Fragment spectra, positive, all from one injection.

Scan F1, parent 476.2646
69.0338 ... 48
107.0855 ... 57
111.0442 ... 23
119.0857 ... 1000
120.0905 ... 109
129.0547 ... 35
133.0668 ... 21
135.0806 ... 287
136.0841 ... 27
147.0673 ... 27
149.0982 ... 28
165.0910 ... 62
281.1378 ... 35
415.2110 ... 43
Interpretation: Fragments with one fitting formula: 119.0857 C9H11+, 107.0855 C8H11+. It comes off at 295 s.

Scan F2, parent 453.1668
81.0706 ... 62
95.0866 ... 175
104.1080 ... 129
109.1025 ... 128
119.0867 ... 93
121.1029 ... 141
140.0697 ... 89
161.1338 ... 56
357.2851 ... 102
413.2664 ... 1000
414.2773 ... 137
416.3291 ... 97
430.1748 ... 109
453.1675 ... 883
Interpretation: Fragments with one fitting formula: 119.0867 C9H11+, 104.1080 C5H14NO+, 95.0866 C7H11+, 81.0706 C6H9+. It comes off at 296 s.

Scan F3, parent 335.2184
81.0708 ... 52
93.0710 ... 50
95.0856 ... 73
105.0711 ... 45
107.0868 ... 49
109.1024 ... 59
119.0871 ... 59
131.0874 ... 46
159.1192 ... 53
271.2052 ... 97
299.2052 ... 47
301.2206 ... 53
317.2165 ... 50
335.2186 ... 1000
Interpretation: Tentative composition C18H32NaO4+. A better scan would help confirm this. It comes off at 297 s.

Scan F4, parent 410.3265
81.0700 ... 120 C6H9+
95.0855 ... 105 C7H11+
107.0867 ... 76 C8H11+
109.1012 ... 82 C8H13+
121.1012 ... 77 C9H13+
135.1169 ... 176 C10H15+
147.1169 ... 120 C11H15+
149.1326 ... 115 C11H17+
155.0104 ... 93
161.1324 ... 144 C12H17+
175.1482 ... 100 C13H19+
215.1792 ... 91 C16H23+
357.2785 ... 1000 C24H37O2+
358.2817 ... 325
Interpretation: Likely Deoxycholic acid, CC(CCC(=O)O)C1CCC2C3CCC4CC(O)CCC4(C)C3CC(O)C12C or a close isomer (C24H40O4, [M+NH4]+). (p = 0.85). It comes off at 297 s.
Structure candidates for C24H40O4 [M+NH4]+, most likely first: Deoxycholic acid, CC(CCC(=O)O)C1CCC2C3CCC4CC(O)CCC4(C)C3CC(O)C12C, p=41%; Hyodeoxycholic acid, CC(CCC(=O)O)C1CCC2C3CC(O)C4CC(O)CCC4(C)C3CCC12C, p=8%; ChenoDeoxyCholic acid, CC(CCC(=O)O)C1CCC2C3C(O)CC4CC(O)CCC4(C)C3CCC12C, p=8%; CC(CCC(=O)O)C1CCC2C3CCC4CC(O)CCC4(C)C3C(O)CC12C, p=4%; 11beta,12beta-Dihydroxy-5beta-cholan-24-oic Acid, CC(CCC(=O)O)C1CCC2C3CCC4CCCCC4(C)C3C(O)C(O)C12C, p=4%; other, p=35%

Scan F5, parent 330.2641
67.0545 ... 897 C5H7+
69.0702 ... 432 C5H9+
81.0700 ... 1000 C6H9+
83.0856 ... 520 C6H11+
93.0699 ... 696 C7H9+
95.0865 ... 685 C7H11+
107.0856 ... 465 C8H11+
109.1012 ... 618 C8H13+
133.1031 ... 387
135.1171 ... 418 C10H15+
139.1138 ... 578
149.1344 ... 436
195.1384 ... 441
277.2155 ... 858 C18H29O2+
Interpretation: The ion is C18H36NO4+. A better scan would help confirm this. (p = 0.98). It comes off at 298 s.

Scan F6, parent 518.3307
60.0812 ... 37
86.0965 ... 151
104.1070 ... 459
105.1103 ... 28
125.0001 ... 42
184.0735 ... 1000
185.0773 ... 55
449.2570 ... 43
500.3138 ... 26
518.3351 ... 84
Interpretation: Tentative formulas, best first: C24H49NNaO9+, score 0.08. Fragments with one fitting formula: 104.1070 C5H14NO+, 86.0965 C5H12N+. Commonly read as 104.1070 (choline), though other structures fit. It comes off at 299 s.

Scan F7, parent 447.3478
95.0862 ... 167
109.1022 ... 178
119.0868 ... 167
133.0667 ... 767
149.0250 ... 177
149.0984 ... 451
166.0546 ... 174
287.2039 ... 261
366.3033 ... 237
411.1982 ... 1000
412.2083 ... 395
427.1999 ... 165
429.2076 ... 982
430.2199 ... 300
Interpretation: Tentative composition C28H47O4+. A better scan would help confirm this. Some main peaks are unassigned, so the spectrum may be mixed. It comes off at 299 s.

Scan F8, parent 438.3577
57.0703 ... 68 C4H9+
62.0604 ... 170 C2H8NO+
69.0699 ... 32
71.0858 ... 45 C5H11+
81.0700 ... 51 C6H9+
83.0853 ... 30
85.1010 ... 35
87.0440 ... 71 C4H7O2+
95.0855 ... 74 C7H11+
109.1013 ... 51 C8H13+
155.0105 ... 45
268.2628 ... 76 C17H34NO+
299.2572 ... 1000 C18H35O3+
379.2257 ... 52
Interpretation: Tentative composition C26H48NO4+. A better scan would help confirm this. (p = 0.73). It comes off at 300 s.

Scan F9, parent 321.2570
81.0700 ... 79 C6H9+
95.0855 ... 93 C7H11+
105.0700 ... 123 C8H9+
107.0856 ... 77 C8H11+
121.1013 ... 70 C9H13+
131.0874 ... 66
157.1011 ... 53 C12H13+
159.1168 ... 96 C12H15+
165.0911 ... 67
203.1796 ... 55 C15H23+
211.1481 ... 55 C16H19+
225.1636 ... 66 C17H21+
265.1946 ... 62 C20H25+
321.2572 ... 1000 precursor
Interpretation: Tentative composition C24H33+. This spectrum alone may not be enough to confirm it. (p = 0.67). It comes off at 300 s.
Structure candidates for C24H36O2 [M+H-2H2O]+, most likely first: CC12CCC(O)CC1=CC(O)C1C2CCC2(C)C(C3=CCCC3)CCC12, p=23%; CC#CC(C)(O)C1CCC2C3CC=C4CC(O)CCC4(C)C3CCC21C, p=5%; CC12CCC(C3=CCCC3)CC1=CC(O)C1C2CCC2(C)C(O)CCC12, p=5%; other, p=67%

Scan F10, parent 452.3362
60.0448 ... 179
61.0400 ... 112
81.0700 ... 76 C6H9+
95.0855 ... 65 C7H11+
104.1070 ... 110
135.1170 ... 94 C10H15+
147.1168 ... 65 C11H15+
149.1326 ... 70 C11H17+
161.1324 ... 74 C12H17+
195.1382 ... 70 C12H19O2+
215.1794 ... 100 C16H23+
339.2679 ... 124 C24H35O+
357.2787 ... 1000 C24H37O2+
358.2821 ... 299
Interpretation: Tentatively CC(=O)OC1CCC2(C)C(CCC3C2CC(O)C2(C)C(C(C)CCC(=O)O)CCC32)C1 or a related isomer (C26H42O5, [M+NH4]+). (p = 0.51). It comes off at 301 s.
Structure candidates for C26H42O5 [M+NH4]+, most likely first: CC(=O)OC1CC2CC(O)CCC2(C)C2CCC3(C)C(C(C)CCC(=O)O)CCC3C12, p=11%; CC(=O)OC1CCC2(C)C(CCC3C2CC(O)C2(C)C(C(C)CCC(=O)O)CCC32)C1, p=10%; CC(=O)OC1CCC2(C)C(C1)CC(O)C1C2CCC2(C)C(C(C)CCC(=O)O)CCC12, p=9%; CC(=O)OC1CC2C(CCC3CC(O)CCC32C)C2CCC(C(C)CCC(=O)O)C12C, p=5%; other, p=65%

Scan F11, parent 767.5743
81.0700 ... 65 C6H9+
95.0855 ... 54 C7H11+
135.1170 ... 79 C10H15+
149.1326 ... 63 C11H17+
161.1325 ... 68 C12H17+
175.1483 ... 61 C13H19+
195.1383 ... 70 C12H19O2+
215.1794 ... 98 C16H23+
221.1537 ... 66 C14H21O2+
247.1688 ... 56 C16H23O2+
321.2570 ... 66 C24H33+
339.2680 ... 121 C24H35O+
357.2787 ... 1000 C24H37O2+
358.2821 ... 266
Interpretation: Tentatively CC(CCC(=O)OC1CCC2(C)C(CCC3C2CC(O)C2(C)C(C(C)CCC(=O)O)CCC32)C1)C1CCC2C3CCC4CC(O)CCC4(C)C3CC(O)C12C or a related isomer (C48H78O7, [M+H]+). (p = 0.52). It comes off at 301 s.
Structure candidates for C48H78O7 [M+H]+, most likely first: CC(CCC(=O)OC1CCC2(C)C(C1)CC(O)C1C2CCC2(C)C(C(C)CCC(=O)O)CCC12)C1CCC2C3C(O)CC4CC(O)CCC4(C)C3CCC12C, p=12%; CC(CCC(=O)OC1CCC2(C)C(CCC3C2CC(O)C2(C)C(C(C)CCC(=O)O)CCC32)C1)C1CCC2C3CCC4CC(O)CCC4(C)C3CC(O)C12C, p=8%; CC(CCC(=O)O)C1CCC2C3C(O)CC4CC(OC(=O)CCC(C)C5CCC6C7CCC8CC(O)CCC8(C)C7CC(O)C56C)CCC4(C)C3CCC12C, p=3%; CC(CCC(=O)OC1CCC2(C)C(C1)CC(O)C1C2CCC2(C)C(C(C)CCC(=O)O)CCC12)C1CCC2C3CC(O)C4CC(O)CCC4(C)C3CCC12C, p=3%; CC(CCC(=O)OC1CC2CC(O)CCC2(C)C2CCC3(C)C(C(C)CCC(=O)O)CCC3C12)C1CCC2C3C(O)CC4CC(O)CCC4(C)C3CCC12C, p=3%; other, p=71%

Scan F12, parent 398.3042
81.0700 ... 166 C6H9+
95.0855 ... 137 C7H11+
107.0855 ... 109 C8H11+
135.1169 ... 159 C10H15+
149.1326 ... 130 C11H17+
175.1482 ... 158 C13H19+
189.1640 ... 139 C14H21+
195.1382 ... 183 C12H19O2+
215.1794 ... 202 C16H23+
229.1949 ... 133 C17H25+
321.2573 ... 160 C24H33+
339.2679 ... 339 C24H35O+
357.2786 ... 1000 C24H37O2+
358.2819 ... 324
Interpretation: Tentative composition C26H40NO2+. (p = 0.65). It comes off at 302 s.
Structure candidates for C26H43NO4 [M+H-2H2O]+, most likely first: CC(=O)NC1CC2CC(O)CCC2(C)C2CCC3(C)C(C(C)CCC(=O)O)CCC3C12, p=10%; CC(=O)NC1CCC2(C)C(C1)CC(O)C1C2CCC2(C)C(C(C)CCC(=O)O)CCC12 (in silico), p=7%; other, p=83%

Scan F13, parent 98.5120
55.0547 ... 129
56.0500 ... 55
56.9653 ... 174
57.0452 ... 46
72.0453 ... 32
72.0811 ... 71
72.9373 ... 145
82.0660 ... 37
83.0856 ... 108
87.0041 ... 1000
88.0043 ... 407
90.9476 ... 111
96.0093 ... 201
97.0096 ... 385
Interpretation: Unknown. It comes off at 304 s.

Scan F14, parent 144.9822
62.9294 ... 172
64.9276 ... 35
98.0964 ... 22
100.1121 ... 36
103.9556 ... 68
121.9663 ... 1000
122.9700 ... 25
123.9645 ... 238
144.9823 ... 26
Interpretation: Reads as inorganic or metal-containing ion. (p = 0.80). It comes off at 304 s.

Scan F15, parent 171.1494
55.0547 ... 60 C4H7+
69.0705 ... 16
72.0446 ... 438 C3H6NO+
83.0856 ... 128 C6H11+
86.0975 ... 32 C5H12N+
89.0710 ... 683 C3H9N2O+
100.1124 ... 53 C6H14N+
126.0930 ... 17
130.9677 ... 24
131.0874 ... 32
148.9790 ... 48
149.9421 ... 29
150.0163 ... 48
171.1492 ... 1000 precursor
Interpretation: Ion C9H19N2O+, likely [M+H]+ of C9H18N2O; structure open. (p = 0.88). It comes off at 305 s.
Structure candidates for C9H18N2O [M+H]+, most likely first: 3-Cyclohexyl-1,1-dimethylurea, CN(C)C(=O)NC1CCCCC1, p=16%; other, p=84%

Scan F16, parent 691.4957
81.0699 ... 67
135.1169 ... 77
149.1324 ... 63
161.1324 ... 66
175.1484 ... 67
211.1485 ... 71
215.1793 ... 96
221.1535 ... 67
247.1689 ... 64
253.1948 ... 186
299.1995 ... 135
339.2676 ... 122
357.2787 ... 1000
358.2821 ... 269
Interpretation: Fragments with one fitting formula: 161.1324 C12H17+, 149.1324 C11H17+, 135.1169 C10H15+, 81.0699 C6H9+. It comes off at 306 s.

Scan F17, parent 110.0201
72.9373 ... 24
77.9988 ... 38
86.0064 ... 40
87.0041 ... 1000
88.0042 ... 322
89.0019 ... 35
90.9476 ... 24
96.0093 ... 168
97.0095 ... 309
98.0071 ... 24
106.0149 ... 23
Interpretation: Probably not a sample metabolite as such: magnesium adduct ion, MgC2H4N3O+. A better scan would help confirm this. (p = 0.89). It comes off at 307 s.

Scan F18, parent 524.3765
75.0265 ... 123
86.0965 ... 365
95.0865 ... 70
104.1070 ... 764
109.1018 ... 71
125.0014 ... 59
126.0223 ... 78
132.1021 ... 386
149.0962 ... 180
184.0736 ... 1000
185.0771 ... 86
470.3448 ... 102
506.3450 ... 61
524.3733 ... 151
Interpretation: Tentative formulas, best first: C30H54NO4S+, score 0.37. Mass differences fit 3 H2O to 470.3448. Fragments with one fitting formula: 109.1018 C8H13+, 104.1070 C5H14NO+, 95.0865 C7H11+, 86.0965 C5H12N+. Commonly read as 104.1070 (choline), though other structures fit. It comes off at 307 s.

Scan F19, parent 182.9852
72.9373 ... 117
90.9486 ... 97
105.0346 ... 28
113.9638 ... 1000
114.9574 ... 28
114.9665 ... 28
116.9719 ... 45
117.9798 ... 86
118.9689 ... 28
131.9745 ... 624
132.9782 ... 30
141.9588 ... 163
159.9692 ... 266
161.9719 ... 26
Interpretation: Reads as inorganic or metal-containing ion. (p = 0.80). It comes off at 307 s.

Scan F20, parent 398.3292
60.0812 ... 122 C3H10N+
81.0701 ... 162 C6H9+
85.0285 ... 1000 C4H5O2+
95.0855 ... 143 C7H11+
109.1012 ... 113 C8H13+
121.1014 ... 103 C9H13+
135.1171 ... 154 C10H15+
149.1325 ... 102 C11H17+
161.1324 ... 113 C12H17+
215.1795 ... 114 C16H23+
296.2944 ... 110 C19H38NO+
357.2788 ... 336
358.2818 ... 107
398.3267 ... 417 precursor
Interpretation: Tentative composition C23H44NO4+. (p = 0.78). It comes off at 309 s.

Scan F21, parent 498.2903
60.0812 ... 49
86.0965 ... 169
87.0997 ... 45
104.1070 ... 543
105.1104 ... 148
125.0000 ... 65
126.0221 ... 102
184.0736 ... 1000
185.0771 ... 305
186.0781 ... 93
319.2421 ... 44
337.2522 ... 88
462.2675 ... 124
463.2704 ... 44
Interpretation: Mass differences fit 2 H2O to 462.2675. Fragments with one fitting formula: 104.1070 C5H14NO+, 86.0965 C5H12N+. Commonly read as 104.1070 (choline), though other structures fit. It comes off at 309 s.

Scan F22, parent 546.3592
60.0812 ... 26
86.0965 ... 106 C5H12N+
104.1070 ... 115 C5H14NO+
125.0001 ... 44 C2H6O4P+
184.0736 ... 1000 C5H15NO4P+
185.0771 ... 66
546.3564 ... 24 precursor
Interpretation: Likely the lipid LPC 20:3 (C28H52NO7P, [M+H]+). (p = 0.72). It comes off at 310 s.

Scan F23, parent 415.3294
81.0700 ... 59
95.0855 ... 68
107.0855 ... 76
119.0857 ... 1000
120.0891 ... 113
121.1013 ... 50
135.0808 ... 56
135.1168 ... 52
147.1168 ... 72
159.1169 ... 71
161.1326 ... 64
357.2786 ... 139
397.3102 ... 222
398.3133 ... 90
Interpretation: Tentative formulas, best first: C26H43N2O2+, score 0.10. Fragments with one fitting formula: 161.1326 C12H17+, 159.1169 C12H15+, 147.1168 C11H15+, 135.1168 C10H15+, 119.0857 C9H11+, 107.0855 C8H11+, 95.0855 C7H11+, 81.0700 C6H9+. It comes off at 310 s.

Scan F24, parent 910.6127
86.0965 ... 144 C5H12N+
104.1070 ... 1000 C5H14NO+
105.1105 ... 50
146.9819 ... 159 C2H5NaO4P+
184.0763 ... 51 C12H10NO+
313.2730 ... 78 C19H37O3+
459.2484 ... 498
460.2515 ... 131
496.3503 ... 23
518.3224 ... 542
519.3256 ... 165
520.3401 ... 21
Interpretation: Tentative composition C48H90NNaO11P+. Another ion of the same compound would help confirm this. (p = 0.69). It comes off at 312 s.

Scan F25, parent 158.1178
55.9349 ... 127
56.0499 ... 199 C3H6N+
69.0702 ... 138 C5H9+
86.0965 ... 423 C5H12N+
102.0551 ... 126 C4H8NO2+
112.0758 ... 81 C6H10NO+
112.1122 ... 1000 C7H14N+
113.1154 ... 107
113.9640 ... 88
117.9596 ... 86
128.9508 ... 104
131.9745 ... 86
146.9614 ... 121
158.1174 ... 217 precursor
Interpretation: Ion C8H16NO2+, likely [M+H]+ of C8H15NO2; structure open. (p = 0.88). It comes off at 314 s.
Structure candidates for C8H15NO2 [M+H]+, most likely first: 2-methyl-4-(2-methylpropyl)-1,3-oxazolidin-5-one, CC(C)CC1NC(C)OC1=O, p=9%; 2-(ethenylamino)-4-methylpentanoic acid, C=CNC(CC(C)C)C(=O)O, p=5%; other, p=86%

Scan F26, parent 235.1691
57.0703 ... 166 C4H9+
81.0708 ... 19 C6H9+
95.0865 ... 21 C7H11+
109.1024 ... 16 C8H13+
113.9651 ... 28
121.1029 ... 17
131.9760 ... 20
135.1181 ... 13
177.0558 ... 9
179.1068 ... 220 C11H15O2+
180.1098 ... 35
217.1623 ... 17
219.2134 ... 9
235.1690 ... 1000 precursor
Interpretation: [M+H]+ of C15H22O2, probably 3,5-Ditert-butyl-4-hydroxybenzaldehyde, CC(C)(C)c1cc(C=O)cc(C(C)(C)C)c1O. (p = 0.83). It comes off at 316 s.
Structure candidates for C15H22O2 [M+H]+, most likely first: 3,5-Ditert-butyl-4-hydroxybenzaldehyde, CC(C)(C)c1cc(C=O)cc(C(C)(C)C)c1O, p=83%; 3,5-Di-tert-butylsalicylaldehyde, CC(C)(C)c1cc(C=O)c(O)c(C(C)(C)C)c1, p=6%; other, p=11%

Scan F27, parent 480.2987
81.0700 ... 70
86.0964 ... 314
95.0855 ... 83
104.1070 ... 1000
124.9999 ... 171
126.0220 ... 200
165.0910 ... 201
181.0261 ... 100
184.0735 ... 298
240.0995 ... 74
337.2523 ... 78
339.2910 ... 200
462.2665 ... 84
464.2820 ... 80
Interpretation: Fragments with one fitting formula: 104.1070 C5H14NO+, 95.0855 C7H11+, 86.0964 C5H12N+, 81.0700 C6H9+. Commonly read as 104.1070 (choline), though other structures fit. It comes off at 316 s.

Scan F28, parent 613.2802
59.0496 ... 95 C3H7O+
87.0441 ... 543 C4H7O2+
126.0221 ... 302 C2H8NO3S+
208.0641 ... 122 C7H14NO4S+
209.1325 ... 107
227.1431 ... 136 C16H19O+
319.2418 ... 173
337.2521 ... 416
338.2556 ... 117
462.2675 ... 1000
463.2708 ... 339
480.2781 ... 372
481.2824 ... 115
498.2889 ... 205 C23H48NO6S2+
Interpretation: Tentative composition C26H49N2O10S2+. (p = 0.69). It comes off at 317 s.
Structure candidates for C26H45NO10S2 [M+NH4]+, most likely first: 3-Sulfocholyltaurine, CC(CCC(=O)NCCS(=O)(=O)O)C1CCC2C3C(O)CC4CC(OS(=O)(=O)O)CCC4(C)C3CC(O)C12C, p=17%; CC(CCC(=O)NCCS(=O)(=O)O)C1CCC2C3C(OS(=O)(=O)O)C(O)C4CC(O)CCC4(C)C3CCC12C, p=5%; CC(CCC(=O)NCCS(=O)(=O)O)C1CCC2C3C(OS(=O)(=O)O)CC4CC(O)CCC4(C)C3CC(O)C12C, p=5%; other, p=73%

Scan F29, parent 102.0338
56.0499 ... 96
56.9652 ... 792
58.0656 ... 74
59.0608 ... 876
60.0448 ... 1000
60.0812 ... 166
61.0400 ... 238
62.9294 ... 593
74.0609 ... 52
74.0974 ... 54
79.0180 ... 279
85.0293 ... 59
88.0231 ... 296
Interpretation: Fragments with one fitting formula: 85.0293 C4H5O2+. It comes off at 317 s.

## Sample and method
Organism or sample type: Mus musculus
Acquired on: Q-Exactive
Preparation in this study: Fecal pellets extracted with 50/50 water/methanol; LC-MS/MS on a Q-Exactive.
Sample: genotype: LDLR knockout; time: collection 8; medium: high-fat diet; cage: 2; dose: 8 weeks; setting: In chamber; latitude and longitude as deposited: 32.84 N, 117.26 W; material: feces; extract: 50/50 water/methanol; treatment: intermittent hypoxia (IHH)
Data set: Mouse Fecal Metabolites
Repository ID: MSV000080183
